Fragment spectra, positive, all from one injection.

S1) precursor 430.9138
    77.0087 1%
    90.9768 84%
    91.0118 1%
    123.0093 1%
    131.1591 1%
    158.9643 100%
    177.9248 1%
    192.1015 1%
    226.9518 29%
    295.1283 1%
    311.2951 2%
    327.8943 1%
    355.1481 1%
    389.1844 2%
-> Reads as salt cluster ion (C6H6O12Na7+). Estimated probability 0.84. Retention 24.0 min.

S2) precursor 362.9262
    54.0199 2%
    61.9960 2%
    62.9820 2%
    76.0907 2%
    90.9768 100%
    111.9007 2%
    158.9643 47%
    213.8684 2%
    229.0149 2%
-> Likely inorganic or metal-containing ion. Estimated probability 0.65. Retention 24.0 min.

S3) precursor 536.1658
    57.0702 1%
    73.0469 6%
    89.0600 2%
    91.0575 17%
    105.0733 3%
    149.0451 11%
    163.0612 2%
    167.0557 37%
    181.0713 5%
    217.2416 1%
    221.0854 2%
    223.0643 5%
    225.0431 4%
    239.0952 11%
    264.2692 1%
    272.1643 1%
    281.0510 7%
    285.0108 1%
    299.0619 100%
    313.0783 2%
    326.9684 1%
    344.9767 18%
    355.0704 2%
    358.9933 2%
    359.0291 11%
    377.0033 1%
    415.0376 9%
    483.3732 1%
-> Likely siloxane background ion. Estimated probability 0.95. Retention 24.0 min.

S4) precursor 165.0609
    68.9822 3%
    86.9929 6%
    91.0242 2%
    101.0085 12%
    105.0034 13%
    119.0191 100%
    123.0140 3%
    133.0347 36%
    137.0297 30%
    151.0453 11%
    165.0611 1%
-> Reads as magnesium adduct ion (MgC4H13O5+). Estimated probability 0.94. Retention 24.1 min.

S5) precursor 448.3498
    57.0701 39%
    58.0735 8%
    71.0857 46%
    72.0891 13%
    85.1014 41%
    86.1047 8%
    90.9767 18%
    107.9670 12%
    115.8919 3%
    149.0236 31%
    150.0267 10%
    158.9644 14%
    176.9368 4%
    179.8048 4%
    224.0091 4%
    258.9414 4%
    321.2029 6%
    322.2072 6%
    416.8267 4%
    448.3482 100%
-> [M+Na]+ of C26H48O4; best candidate, uncertain: DINCH, CC(C)CCCCCCOC(=O)C1CCCCC1C(=O)OCCCCCCC(C)C. The selected precursor is its M+1 isotope peak. Estimated probability 0.59. Retention 24.1 min.

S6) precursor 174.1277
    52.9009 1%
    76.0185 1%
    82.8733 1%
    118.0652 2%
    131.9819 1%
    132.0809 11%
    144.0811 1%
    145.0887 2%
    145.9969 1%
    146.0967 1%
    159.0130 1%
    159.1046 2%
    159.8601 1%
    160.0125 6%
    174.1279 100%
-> [M+H]+ of C12H15N; best candidate, uncertain: 2,2,4-Trimethyl-1,2-dihydroquinoline, CC1=CC(C)(C)Nc2ccccc21. Estimated probability 0.67. Retention 24.1 min.
Annotated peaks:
- 118.0652 C8H8N+ (C4H8 lost)
- 132.0809 C9H10N+ (C3H6 lost)
- 144.0811 C10H10N+ (C2H6 lost)
- 145.0887 C10H11N+•
- 146.0967 C10H12N+ (C2H4 lost)
- 159.1046 C11H13N+•
- 174.1279 precursor
Structure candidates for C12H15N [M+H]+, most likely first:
- 2,2,4-Trimethyl-1,2-dihydroquinoline, CC1=CC(C)(C)Nc2ccccc21: 0.67
- not listed: 0.33

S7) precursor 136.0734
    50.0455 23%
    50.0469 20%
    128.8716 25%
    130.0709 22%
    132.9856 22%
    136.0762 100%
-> Ion formula probably C6H11NNaO+. This scan alone may not settle the call. Retention 24.1 min.

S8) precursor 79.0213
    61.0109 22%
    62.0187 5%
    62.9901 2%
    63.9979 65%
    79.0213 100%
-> [M+H]+ of C2H6OS: Dimethyl sulfoxide, C[S+](C)[O-]. Estimated probability 0.90. Retention 24.1 min.
Annotated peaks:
- 61.0109 C2H5S+ (H2O lost)
- 79.0213 precursor
Structure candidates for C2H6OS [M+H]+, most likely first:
- Dimethyl sulfoxide, C[S+](C)[O-]: 0.90
- not listed: 0.10

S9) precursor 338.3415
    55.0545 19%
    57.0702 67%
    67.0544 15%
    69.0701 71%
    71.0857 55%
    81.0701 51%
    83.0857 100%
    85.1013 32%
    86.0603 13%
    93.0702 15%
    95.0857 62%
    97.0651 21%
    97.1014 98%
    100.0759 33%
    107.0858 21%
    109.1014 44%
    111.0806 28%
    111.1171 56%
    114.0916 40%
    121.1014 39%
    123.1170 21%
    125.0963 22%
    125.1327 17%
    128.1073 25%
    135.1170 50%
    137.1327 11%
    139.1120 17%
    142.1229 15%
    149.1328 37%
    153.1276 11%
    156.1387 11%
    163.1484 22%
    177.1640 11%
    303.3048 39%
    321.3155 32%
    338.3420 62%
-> Likely formula C22H43NO ([M+H]+, ion C22H44NO+). Class: Fatty Acyls. Estimated probability 0.96. Retention 24.1 min.
Annotated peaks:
- 55.0545 C4H7+
- 57.0702 C4H9+
- 67.0544 C5H7+
- 69.0701 C5H9+
- 71.0857 C5H11+
- 81.0701 C6H9+
- 83.0857 C6H11+
- 85.1013 C6H13+
- 86.0603 C4H8NO+
- 93.0702 C7H9+
- 95.0857 C7H11+
- 97.0651 C6H9O+
- 97.1014 C7H13+
- 100.0759 C5H10NO+
- 107.0858 C8H11+
- 109.1014 C8H13+
- 111.0806 C7H11O+
- 111.1171 C8H15+
- 114.0916 C6H12NO+
- 121.1014 C9H13+
- 123.1170 C9H15+
- 125.0963 C8H13O+
- 125.1327 C9H17+
- 128.1073 C7H14NO+
- 135.1170 C10H15+
- 137.1327 C10H17+
- 139.1120 C9H15O+ (C13H29N lost)
- 142.1229 C8H16NO+ (C14H28 lost)
- 149.1328 C11H17+ (C11H27NO lost)
- 153.1276 C10H17O+ (C12H27N lost)
- 156.1387 C9H18NO+ (C13H26 lost)
- 163.1484 C12H19+ (C10H25NO lost)
- 177.1640 C13H21+ (C9H23NO lost)
- 303.3048 C22H39+ (H2O + NH3 lost)
- 321.3155 C22H41O+ (NH3 lost)
- 338.3420 precursor

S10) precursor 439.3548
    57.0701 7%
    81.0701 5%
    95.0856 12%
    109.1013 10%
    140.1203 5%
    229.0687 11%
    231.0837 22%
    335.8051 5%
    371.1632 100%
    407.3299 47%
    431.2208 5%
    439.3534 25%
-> Mass differences fit CH4O to 407.3299. Fragments with one fitting formula: 109.1013 C8H13+, 95.0856 C7H11+, 81.0701 C6H9+, 57.0701 C4H9+. No confident formula. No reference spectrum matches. Retention 24.1 min.

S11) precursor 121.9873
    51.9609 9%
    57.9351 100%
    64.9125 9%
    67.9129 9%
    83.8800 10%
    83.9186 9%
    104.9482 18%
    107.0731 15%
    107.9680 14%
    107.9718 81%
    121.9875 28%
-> Likely inorganic or metal-containing ion. Estimated probability 0.80. Retention 24.1 min.

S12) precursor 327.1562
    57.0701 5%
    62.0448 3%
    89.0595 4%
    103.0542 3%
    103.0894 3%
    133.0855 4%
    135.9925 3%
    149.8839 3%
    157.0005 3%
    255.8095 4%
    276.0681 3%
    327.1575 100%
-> Ion formula probably C18H24NaO4+. This scan alone may not settle the call. Retention 24.2 min.

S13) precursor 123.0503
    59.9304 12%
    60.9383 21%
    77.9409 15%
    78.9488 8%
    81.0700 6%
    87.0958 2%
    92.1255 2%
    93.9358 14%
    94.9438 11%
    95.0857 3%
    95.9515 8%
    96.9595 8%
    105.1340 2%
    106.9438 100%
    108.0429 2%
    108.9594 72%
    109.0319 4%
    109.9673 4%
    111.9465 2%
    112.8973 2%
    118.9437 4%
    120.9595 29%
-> Likely inorganic or metal-containing ion. Estimated probability 0.80. Retention 24.3 min.

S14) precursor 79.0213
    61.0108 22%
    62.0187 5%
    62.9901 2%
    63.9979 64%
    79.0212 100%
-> [M+H]+ of C2H6OS: Dimethyl sulfoxide, C[S+](C)[O-]. Estimated probability 0.90. Retention 24.3 min.
Annotated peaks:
- 61.0108 C2H5S+ (H2O lost)
- 79.0212 precursor
Structure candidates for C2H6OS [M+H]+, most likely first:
- Dimethyl sulfoxide, C[S+](C)[O-]: 0.90
- not listed: 0.10

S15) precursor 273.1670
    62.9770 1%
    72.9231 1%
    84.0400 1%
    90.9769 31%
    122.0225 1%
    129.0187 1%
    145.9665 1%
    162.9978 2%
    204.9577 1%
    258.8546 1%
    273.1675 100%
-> Likely inorganic or metal-containing ion. This scan alone may not settle the call. Estimated probability 0.76. Retention 24.3 min.

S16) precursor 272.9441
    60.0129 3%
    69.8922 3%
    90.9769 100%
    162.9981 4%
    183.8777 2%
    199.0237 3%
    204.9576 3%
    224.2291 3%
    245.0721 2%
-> Likely inorganic or metal-containing ion. Estimated probability 0.65. Retention 24.3 min.

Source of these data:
MS platform: Q Exactive HF
Method: LC-HRMS Q Exactive HF, positive mode
Material: river surface water
Setting: river, Luxembourg monitoring
Extract: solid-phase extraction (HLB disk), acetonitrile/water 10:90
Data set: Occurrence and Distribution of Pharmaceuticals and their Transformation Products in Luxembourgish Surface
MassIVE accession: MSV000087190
